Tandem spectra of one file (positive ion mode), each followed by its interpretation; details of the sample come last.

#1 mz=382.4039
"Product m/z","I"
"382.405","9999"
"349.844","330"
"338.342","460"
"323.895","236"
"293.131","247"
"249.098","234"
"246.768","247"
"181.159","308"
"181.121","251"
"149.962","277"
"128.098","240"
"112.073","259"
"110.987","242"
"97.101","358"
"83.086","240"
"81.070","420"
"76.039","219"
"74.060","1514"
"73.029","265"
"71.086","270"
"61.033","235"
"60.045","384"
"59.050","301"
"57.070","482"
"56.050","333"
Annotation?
Tentative composition C25H52NO+. This scan alone may not settle the call. Eluted at 8.1 min.
Candidates for C25H51NO [M+H]+, with the chance of each: N-docosyl-N-methylacetamide, CCCCCCCCCCCCCCCCCCCCCCN(C)C(C)=O 0.11; other 0.89
Fragment ions: 56.050: C3H6N+; 57.070: C4H9+; 59.050: C3H7O+; 60.045: C2H6NO+; 71.086: C5H11+; 74.060: C3H8NO+; 81.070: C6H9+; 83.086: C6H11+; 97.101: C7H13+; 181.159: C12H21O+; 338.342: C22H44NO+ loss of C3H8; 382.405: precursor

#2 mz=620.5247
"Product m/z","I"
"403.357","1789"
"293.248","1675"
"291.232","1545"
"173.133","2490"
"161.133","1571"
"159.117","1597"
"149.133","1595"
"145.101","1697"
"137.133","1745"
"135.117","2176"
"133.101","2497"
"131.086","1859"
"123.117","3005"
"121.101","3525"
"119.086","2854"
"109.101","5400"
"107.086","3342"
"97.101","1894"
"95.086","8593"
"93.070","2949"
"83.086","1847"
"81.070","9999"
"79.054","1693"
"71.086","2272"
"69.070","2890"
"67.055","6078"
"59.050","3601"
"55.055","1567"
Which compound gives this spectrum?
Tentative composition C38H70NO5+. Eluted at 8.1 min.
Fragment ions: 55.055: C4H7+; 59.050: C3H7O+; 67.055: C5H7+; 69.070: C5H9+; 71.086: C5H11+; 79.054: C6H7+; 81.070: C6H9+; 83.086: C6H11+; 93.070: C7H9+; 95.086: C7H11+; 97.101: C7H13+; 107.086: C8H11+; 109.101: C8H13+; 119.086: C9H11+; 123.117: C9H15+; 131.086: C10H11+; 133.101: C10H13+; 135.117: C10H15+; 137.133: C10H17+; 145.101: C11H13+; 149.133: C11H17+; 159.117: C12H15+; 161.133: C12H17+; 173.133: C13H17+; 291.232: C19H31O2+; 293.248: C19H33O2+; 403.357: C27H47O2+

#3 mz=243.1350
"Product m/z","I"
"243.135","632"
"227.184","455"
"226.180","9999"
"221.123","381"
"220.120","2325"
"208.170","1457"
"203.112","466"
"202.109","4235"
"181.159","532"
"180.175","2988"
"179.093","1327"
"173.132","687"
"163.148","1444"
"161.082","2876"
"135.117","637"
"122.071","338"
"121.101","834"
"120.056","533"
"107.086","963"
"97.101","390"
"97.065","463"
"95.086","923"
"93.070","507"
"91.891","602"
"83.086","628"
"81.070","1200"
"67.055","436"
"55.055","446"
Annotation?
Tentative composition C12H15N6+. This ion alone may not settle the call. Some main peaks are unassigned, so the spectrum may be mixed. Eluted at 8.1 min.

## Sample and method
Organism or sample type: Mus musculus
MS platform: Q Exactive
Preparation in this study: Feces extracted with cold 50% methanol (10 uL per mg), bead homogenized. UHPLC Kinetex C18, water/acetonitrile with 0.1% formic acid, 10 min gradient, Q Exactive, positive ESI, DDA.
Material: feces
Method: C18 positive mode DDA Q Exactive
Study: Maternal Infant Mouse Antibiotics
